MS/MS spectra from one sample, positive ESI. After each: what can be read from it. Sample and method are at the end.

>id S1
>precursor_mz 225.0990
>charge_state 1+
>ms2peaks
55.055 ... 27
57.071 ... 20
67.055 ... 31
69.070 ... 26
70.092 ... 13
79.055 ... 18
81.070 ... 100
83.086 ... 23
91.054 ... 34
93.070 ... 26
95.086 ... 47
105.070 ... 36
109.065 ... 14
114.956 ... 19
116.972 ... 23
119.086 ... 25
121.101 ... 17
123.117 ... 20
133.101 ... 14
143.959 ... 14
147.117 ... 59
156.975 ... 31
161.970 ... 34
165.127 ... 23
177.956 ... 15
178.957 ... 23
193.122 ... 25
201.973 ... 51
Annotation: Fragments with one fitting formula: 105.070 C8H9+, 95.086 C7H11+, 93.070 C7H9+, 91.054 C7H7+, 83.086 C6H11+, 81.070 C6H9+, 79.055 C6H7+, 69.070 C5H9+, 67.055 C5H7+, 57.071 C4H9+, 55.055 C4H7+. No confident formula. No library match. Elutes at 5.9 min.

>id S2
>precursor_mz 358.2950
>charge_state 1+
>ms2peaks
55.055 ... 21 "C4H7+"
67.055 ... 30 "C5H7+"
67.956 ... 14
69.071 ... 28 "C5H9+"
79.055 ... 31 "C6H7+"
81.070 ... 61 "C6H9+"
85.029 ... 63 "C4H5O2+"
91.054 ... 20 "C7H7+"
95.086 ... 30 "C7H11+"
109.101 ... 20 "C8H13+"
342.196 ... 100
358.294 ... 36 "precursor"
Annotation: Composition C20H40NO4+; not identified further. Class: Fatty Acyls. A better scan would help confirm this. Elutes at 5.9 min.

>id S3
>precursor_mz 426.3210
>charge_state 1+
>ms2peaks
57.071 ... 14 "C4H9+"
59.050 ... 100 "C3H7O+"
69.102 ... 6
74.907 ... 6
85.003 ... 5
86.097 ... 11
89.060 ... 7
95.086 ... 7 "C7H11+"
115.112 ... 7 "C7H15O+"
153.055 ... 5 "C8H9O3+"
159.138 ... 9 "C9H19O2+"
173.154 ... 12 "C10H21O2+"
184.074 ... 23
186.989 ... 7
242.194 ... 6
328.262 ... 21
350.248 ... 44
366.226 ... 9
Annotation: Likely cholic acid, CC(CCC(=O)O)C1CCC2C3C(O)CC4CC(O)CCC4(C)C3CC(O)C12C or a close isomer (C24H40O5, [M+NH4]+). A better scan would help confirm this. Elutes at 5.9 min.
Ranked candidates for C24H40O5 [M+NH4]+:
cholic acid, CC(CCC(=O)O)C1CCC2C3C(O)CC4CC(O)CCC4(C)C3CC(O)C12C 14%
CCCCCCC(C)CC(O)C=CC1C(O)CC(=O)C1CCCCC=CC(=O)O 10%
Muricholic acid, CC(CCC(=O)O)C1CCC2C3C(O)C(O)C4CC(O)CCC4(C)C3CCC12C 10%
CC(CCC(=O)O)C1CCC2C3C(CCC12C)C1(C)CCC(O)CC1CC3(O)O 9%
Cygnocholic acid, CC(CCC(=O)O)C1CC(O)C2C3C(O)CC4CC(O)CCC4(C)C3CCC12C 5%
none of these 52%

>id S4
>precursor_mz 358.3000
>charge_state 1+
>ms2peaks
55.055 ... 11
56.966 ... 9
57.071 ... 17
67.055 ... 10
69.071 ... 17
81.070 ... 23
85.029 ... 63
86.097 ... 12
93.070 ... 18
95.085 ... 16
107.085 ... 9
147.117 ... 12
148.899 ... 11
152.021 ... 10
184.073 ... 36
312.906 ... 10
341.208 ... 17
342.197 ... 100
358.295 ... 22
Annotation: Fragments with one fitting formula: 93.070 C7H9+, 86.097 C5H12N+, 85.029 C4H5O2+, 81.070 C6H9+, 69.071 C5H9+, 67.055 C5H7+, 57.071 C4H9+, 55.055 C4H7+. No confident formula. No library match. Elutes at 5.8 min.

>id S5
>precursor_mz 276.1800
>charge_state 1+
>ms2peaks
55.935 ... 100
81.070 ... 24 "C6H9+"
90.948 ... 27
91.055 ... 50 "C7H7+"
113.011 ... 27
121.102 ... 24 "C9H13+"
230.206 ... 26
240.138 ... 98
258.150 ... 26
Annotation: Best ion formula, uncertain: C13H26NO5+. A better scan would help confirm this. Elutes at 5.9 min.

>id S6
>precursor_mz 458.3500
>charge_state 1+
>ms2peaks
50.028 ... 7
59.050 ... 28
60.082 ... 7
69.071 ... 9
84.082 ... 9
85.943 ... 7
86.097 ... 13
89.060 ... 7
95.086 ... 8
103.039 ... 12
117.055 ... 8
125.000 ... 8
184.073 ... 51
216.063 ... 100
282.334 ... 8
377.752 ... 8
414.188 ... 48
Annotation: Fragments with one fitting formula: 103.039 C4H7O3+, 95.086 C7H11+, 89.060 C4H9O2+, 86.097 C5H12N+, 84.082 C5H10N+, 69.071 C5H9+, 60.082 C3H10N+, 59.050 C3H7O+. No confident formula. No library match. Elutes at 5.9 min.

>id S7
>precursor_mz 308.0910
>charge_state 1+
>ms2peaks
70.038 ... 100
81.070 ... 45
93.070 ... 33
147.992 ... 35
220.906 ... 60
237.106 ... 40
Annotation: Best ion formula, uncertain: C16H15NNaO4+. This ion alone may not settle the call. Elutes at 5.8 min.

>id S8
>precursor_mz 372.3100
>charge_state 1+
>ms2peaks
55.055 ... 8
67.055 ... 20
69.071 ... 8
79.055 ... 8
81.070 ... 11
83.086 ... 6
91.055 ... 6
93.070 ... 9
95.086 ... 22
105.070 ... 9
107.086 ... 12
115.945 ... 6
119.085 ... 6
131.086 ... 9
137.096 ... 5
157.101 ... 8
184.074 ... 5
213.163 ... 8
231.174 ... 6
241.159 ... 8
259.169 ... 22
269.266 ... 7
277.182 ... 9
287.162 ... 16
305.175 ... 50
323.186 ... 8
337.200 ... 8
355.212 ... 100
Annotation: Composition C21H42NO4+; not identified further. A better scan would help confirm this. Much of the strong signal is not assigned to this ion. Elutes at 5.9 min.

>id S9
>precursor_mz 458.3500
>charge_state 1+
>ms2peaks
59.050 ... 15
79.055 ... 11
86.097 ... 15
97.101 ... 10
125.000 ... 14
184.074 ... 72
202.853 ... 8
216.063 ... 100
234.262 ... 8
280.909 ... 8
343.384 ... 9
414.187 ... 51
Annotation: Fragments with one fitting formula: 97.101 C7H13+, 86.097 C5H12N+, 79.055 C6H7+, 59.050 C3H7O+. No confident formula. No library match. Elutes at 5.8 min.

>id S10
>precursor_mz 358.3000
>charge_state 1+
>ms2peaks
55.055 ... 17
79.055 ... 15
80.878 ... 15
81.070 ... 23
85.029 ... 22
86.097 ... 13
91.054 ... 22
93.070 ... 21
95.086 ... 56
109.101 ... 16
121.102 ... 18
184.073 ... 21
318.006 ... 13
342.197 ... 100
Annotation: Fragments with one fitting formula: 121.102 C9H13+, 95.086 C7H11+, 93.070 C7H9+, 91.054 C7H7+, 86.097 C5H12N+, 85.029 C4H5O2+, 81.070 C6H9+, 79.055 C6H7+, 55.055 C4H7+. No confident formula. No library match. Elutes at 5.9 min.

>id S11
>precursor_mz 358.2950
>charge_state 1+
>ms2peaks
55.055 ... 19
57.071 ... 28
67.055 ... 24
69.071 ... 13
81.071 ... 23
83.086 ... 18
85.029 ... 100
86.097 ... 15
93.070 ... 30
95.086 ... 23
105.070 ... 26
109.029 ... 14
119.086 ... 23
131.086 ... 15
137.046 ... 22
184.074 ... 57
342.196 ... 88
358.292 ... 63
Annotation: Fragments with one fitting formula: 131.086 C10H11+, 119.086 C9H11+, 105.070 C8H9+, 95.086 C7H11+, 93.070 C7H9+, 86.097 C5H12N+, 85.029 C4H5O2+, 83.086 C6H11+, 81.071 C6H9+, 69.071 C5H9+, 67.055 C5H7+, 57.071 C4H9+, 55.055 C4H7+. No confident formula. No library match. Elutes at 5.8 min.

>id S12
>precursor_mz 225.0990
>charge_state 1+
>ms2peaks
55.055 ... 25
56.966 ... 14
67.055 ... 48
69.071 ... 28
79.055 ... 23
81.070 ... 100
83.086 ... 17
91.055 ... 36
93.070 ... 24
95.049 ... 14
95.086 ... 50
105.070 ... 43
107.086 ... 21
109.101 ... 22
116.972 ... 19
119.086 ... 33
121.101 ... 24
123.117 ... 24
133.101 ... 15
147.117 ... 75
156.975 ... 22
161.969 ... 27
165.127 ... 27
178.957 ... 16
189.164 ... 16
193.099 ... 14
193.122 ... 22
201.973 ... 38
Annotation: Fragments with one fitting formula: 119.086 C9H11+, 109.101 C8H13+, 107.086 C8H11+, 105.070 C8H9+, 95.086 C7H11+, 93.070 C7H9+, 91.055 C7H7+, 83.086 C6H11+, 81.070 C6H9+, 79.055 C6H7+, 69.071 C5H9+, 67.055 C5H7+, 55.055 C4H7+. No confident formula. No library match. Elutes at 5.9 min.

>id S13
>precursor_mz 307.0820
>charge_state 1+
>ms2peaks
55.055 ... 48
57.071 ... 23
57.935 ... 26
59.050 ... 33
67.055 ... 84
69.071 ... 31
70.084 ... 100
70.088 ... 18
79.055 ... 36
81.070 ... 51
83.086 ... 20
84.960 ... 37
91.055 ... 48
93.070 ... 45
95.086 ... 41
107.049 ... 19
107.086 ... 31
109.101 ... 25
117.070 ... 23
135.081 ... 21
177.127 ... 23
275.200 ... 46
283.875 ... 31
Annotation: Best ion formula, uncertain: C16H11N4O3+. This spectrum alone may not be enough to confirm it. Elutes at 5.9 min.

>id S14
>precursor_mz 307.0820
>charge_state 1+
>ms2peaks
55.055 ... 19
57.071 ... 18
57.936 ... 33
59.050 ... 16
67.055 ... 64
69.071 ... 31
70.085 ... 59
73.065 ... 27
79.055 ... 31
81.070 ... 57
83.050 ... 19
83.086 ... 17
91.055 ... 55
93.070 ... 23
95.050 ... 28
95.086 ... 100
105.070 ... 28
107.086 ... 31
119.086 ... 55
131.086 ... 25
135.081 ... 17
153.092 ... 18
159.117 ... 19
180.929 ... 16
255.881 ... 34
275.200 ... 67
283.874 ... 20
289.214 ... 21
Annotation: Fragments with one fitting formula: 131.086 C10H11+, 119.086 C9H11+, 107.086 C8H11+, 105.070 C8H9+, 95.086 C7H11+, 93.070 C7H9+, 91.055 C7H7+, 83.086 C6H11+, 81.070 C6H9+, 79.055 C6H7+, 69.071 C5H9+, 67.055 C5H7+, 59.050 C3H7O+, 57.071 C4H9+, 55.055 C4H7+. No confident formula. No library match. Elutes at 5.9 min.

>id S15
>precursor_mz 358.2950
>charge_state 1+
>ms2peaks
52.051 ... 16
67.055 ... 58 "C5H7+"
79.055 ... 62 "C6H7+"
81.071 ... 70 "C6H9+"
83.086 ... 33 "C6H11+"
91.054 ... 18 "C7H7+"
93.070 ... 21 "C7H9+"
95.086 ... 28 "C7H11+"
97.101 ... 17 "C7H13+"
109.101 ... 31 "C8H13+"
115.964 ... 23
119.086 ... 23 "C9H11+"
120.081 ... 18 "C8H10N+"
131.974 ... 19
275.791 ... 15
314.045 ... 17
342.197 ... 100
343.204 ... 19
Annotation: Composition C20H40NO4+; not identified further. A better scan would help confirm this. Elutes at 5.9 min.

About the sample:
Organism or sample type: Papio
Mass spectrometer: Q Exactive
Preparation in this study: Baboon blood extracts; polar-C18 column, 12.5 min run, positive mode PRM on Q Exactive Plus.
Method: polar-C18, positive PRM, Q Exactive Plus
Material: blood
Project: Massive UTEP BB Pos PRM 04192019
